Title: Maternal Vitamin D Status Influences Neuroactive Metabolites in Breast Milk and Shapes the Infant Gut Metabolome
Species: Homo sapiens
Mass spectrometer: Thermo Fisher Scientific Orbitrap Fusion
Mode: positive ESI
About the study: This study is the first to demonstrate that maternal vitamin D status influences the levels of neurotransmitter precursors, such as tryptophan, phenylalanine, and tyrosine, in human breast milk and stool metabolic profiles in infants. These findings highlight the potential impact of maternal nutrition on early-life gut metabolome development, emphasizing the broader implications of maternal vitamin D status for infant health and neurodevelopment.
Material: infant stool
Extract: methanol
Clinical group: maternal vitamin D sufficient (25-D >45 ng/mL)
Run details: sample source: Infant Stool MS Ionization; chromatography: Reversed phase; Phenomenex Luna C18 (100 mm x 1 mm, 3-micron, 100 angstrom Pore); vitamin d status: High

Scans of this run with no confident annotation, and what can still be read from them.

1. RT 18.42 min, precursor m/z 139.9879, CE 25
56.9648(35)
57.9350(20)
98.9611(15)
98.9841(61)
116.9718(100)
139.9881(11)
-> Reads as inorganic or metal-containing ion. Estimated probability 0.80.

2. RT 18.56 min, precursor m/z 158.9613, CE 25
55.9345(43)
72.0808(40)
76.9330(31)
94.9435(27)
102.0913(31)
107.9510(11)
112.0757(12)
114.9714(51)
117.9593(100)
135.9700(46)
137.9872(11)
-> Reads as inorganic or metal-containing ion. Estimated probability 0.80.

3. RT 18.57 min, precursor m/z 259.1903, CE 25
55.0544(9) C4H7+
57.0700(12) C4H9+
64.0421(9)
71.0855(23) C5H11+
83.0494(8) C5H7O+
101.0596(68) C5H9O2+
111.0440(86) C6H7O2+
129.0546(100) C6H9O3+
140.1065(8)
147.0651(58) C6H11O4+
194.9411(20)
202.0777(26)
210.8591(9)
217.9565(18)
231.0286(9)
-> [M+H]+ of C14H26O4; probably Mono(2-ethylhexyl) adipate, CCCCC(CC)COC(=O)CCCCC(=O)O or a near isomer. Estimated probability 0.81.
Candidates for C14H26O4 [M+H]+, with the chance of each: 20% Mono(2-ethylhexyl) adipate, CCCCC(CC)COC(=O)CCCCC(=O)O; 4% Diisobutyl adipate, CC(C)COC(=O)CCCCC(=O)OCC(C)C; 76% not listed

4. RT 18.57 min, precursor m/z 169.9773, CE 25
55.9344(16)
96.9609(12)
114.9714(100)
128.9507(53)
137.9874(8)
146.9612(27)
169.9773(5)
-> Reads as inorganic or metal-containing ion. Estimated probability 0.80.

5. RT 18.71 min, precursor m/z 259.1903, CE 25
55.0543(11) C4H7+
57.0700(12) C4H9+
71.0856(19) C5H11+
80.0789(8)
83.0492(18) C5H7O+
98.0223(8)
101.0596(99) C5H9O2+
111.0440(68) C6H7O2+
129.0546(100) C6H9O3+
130.1317(10)
147.0651(59) C6H11O4+
150.9373(12)
194.9413(11)
202.0777(21)
209.2642(9)
217.9563(14)
-> [M+H]+ of C14H26O4; probably Mono(2-ethylhexyl) adipate, CCCCC(CC)COC(=O)CCCCC(=O)O or a near isomer. Estimated probability 0.81.
Candidates for C14H26O4 [M+H]+, with the chance of each: 20% Mono(2-ethylhexyl) adipate, CCCCC(CC)COC(=O)CCCCC(=O)O; 4% Diisobutyl adipate, CC(C)COC(=O)CCCCC(=O)OCC(C)C; 76% not listed

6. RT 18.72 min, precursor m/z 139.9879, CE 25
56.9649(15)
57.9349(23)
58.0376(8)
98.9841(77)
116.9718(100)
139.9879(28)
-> Reads as inorganic or metal-containing ion. Estimated probability 0.80.

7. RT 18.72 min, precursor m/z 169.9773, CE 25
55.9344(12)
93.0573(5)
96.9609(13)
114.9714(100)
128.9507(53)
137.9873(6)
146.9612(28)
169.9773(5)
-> Reads as inorganic or metal-containing ion. Estimated probability 0.80.

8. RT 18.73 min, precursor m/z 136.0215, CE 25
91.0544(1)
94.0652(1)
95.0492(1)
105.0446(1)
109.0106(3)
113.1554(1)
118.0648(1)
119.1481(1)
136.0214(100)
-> Ion formula C7H6NS+; adduct and structure open.

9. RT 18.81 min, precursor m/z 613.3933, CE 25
141.0182(15) C6H5O4+
189.1640(5) C14H21+
202.0777(7)
255.2105(5) C19H27+
365.3201(26)
366.3232(8)
383.3307(100) C27H43O+
384.3337(20)
401.3416(12) C27H45O2+
541.3517(5) C33H49O6+ (loss of H8O4)
559.3625(14) C33H51O7+ (loss of 3 H2O)
577.3732(6) C33H53O8+ (loss of 2 H2O)
-> [M+H]+ of C33H56O10; a weak lead is cholestane-3,7,12,25-tetrol-3-glucuronide, CC(CCCC(C)(C)O)C1CCC2C3C(O)CC4CC(OC5OC(C(=O)O)C(O)C(O)C5O)CCC4(C)C3CC(O)C12C or something close to it. Estimated probability 0.51.
Candidates for C33H56O10 [M+H]+, with the chance of each: 13% cholestane-3,7,12,25-tetrol-3-glucuronide, CC(CCCC(C)(C)O)C1CCC2C3C(O)CC4CC(OC5OC(C(=O)O)C(O)C(O)C5O)CCC4(C)C3CC(O)C12C; 87% not listed

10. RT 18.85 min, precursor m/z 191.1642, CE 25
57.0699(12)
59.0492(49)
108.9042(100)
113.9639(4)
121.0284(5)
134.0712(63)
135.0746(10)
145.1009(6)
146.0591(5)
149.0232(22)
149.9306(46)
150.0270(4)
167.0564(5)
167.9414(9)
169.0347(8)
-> Tentative composition C10H23O3+. The call may need more than this one scan. Much of the strong signal is not assigned to this ion.

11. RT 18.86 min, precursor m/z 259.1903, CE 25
57.0700(20) C4H9+
71.0856(17) C5H11+
101.0597(93) C5H9O2+
111.0440(80) C6H7O2+
129.0546(100) C6H9O3+
147.0650(65) C6H11O4+
164.9868(11)
170.0741(11)
202.0777(24)
212.9509(22)
-> [M+H]+ of C14H26O4; probably Mono(2-ethylhexyl) adipate, CCCCC(CC)COC(=O)CCCCC(=O)O or a near isomer. Estimated probability 0.81.
Candidates for C14H26O4 [M+H]+, with the chance of each: 20% Mono(2-ethylhexyl) adipate, CCCCC(CC)COC(=O)CCCCC(=O)O; 4% Diisobutyl adipate, CC(C)COC(=O)CCCCC(=O)OCC(C)C; 76% not listed

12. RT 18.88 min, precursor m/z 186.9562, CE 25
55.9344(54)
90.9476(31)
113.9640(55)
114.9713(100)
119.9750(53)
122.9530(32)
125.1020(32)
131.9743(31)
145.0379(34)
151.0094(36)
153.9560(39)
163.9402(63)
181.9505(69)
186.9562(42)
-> Reads as inorganic or metal-containing ion. Estimated probability 0.80.

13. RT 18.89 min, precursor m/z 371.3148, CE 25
71.0855(15) C5H11+
83.0492(4) C5H7O+
101.0596(42) C5H9O2+
102.0630(15)
111.0440(59) C6H7O2+
112.0474(24)
129.0545(100) C6H9O3+
130.0579(41)
147.0650(68) C6H11O4+
148.0684(34)
149.0695(6)
268.2638(5)
269.2668(19)
270.2700(5)
-> [M+H]+ of C22H42O4; best candidate, uncertain: Di(2-ethylhexyl) adipate, CCCCC(CC)COC(=O)CCCCC(=O)OCC(CC)CCCC. Estimated probability 0.69.
Candidates for C22H42O4 [M+H]+, with the chance of each: 69% Di(2-ethylhexyl) adipate, CCCCC(CC)COC(=O)CCCCC(=O)OCC(CC)CCCC; 31% not listed

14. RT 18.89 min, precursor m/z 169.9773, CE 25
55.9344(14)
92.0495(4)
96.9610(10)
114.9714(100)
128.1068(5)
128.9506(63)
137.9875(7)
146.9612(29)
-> Reads as inorganic or metal-containing ion. Estimated probability 0.80.

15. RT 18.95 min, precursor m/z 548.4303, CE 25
144.0654(7) C6H10NO3+
162.0760(100) C6H12NO4+
163.0795(9)
202.0777(4)
369.3519(21) C27H45+
370.3549(13)
548.4310(6) C33H58NO5+ precursor
-> [M+H]+ of C33H57NO5; best candidate, uncertain: CC(C)CCCC(C)C1CCC2C3CC=C4CC(OC5OC(CO)C(O)C(O)C5N)CCC4(C)C3CCC12C. Estimated probability 0.59.
Candidates for C33H57NO5 [M+H]+, with the chance of each: 59% CC(C)CCCC(C)C1CCC2C3CC=C4CC(OC5OC(CO)C(O)C(O)C5N)CCC4(C)C3CCC12C; 14% CC(C)CCCC(C)C1CCC2C3CC=C4CC(NC(C=O)C(O)C(O)C(O)CO)CCC4(C)C3CCC12C; 27% not listed
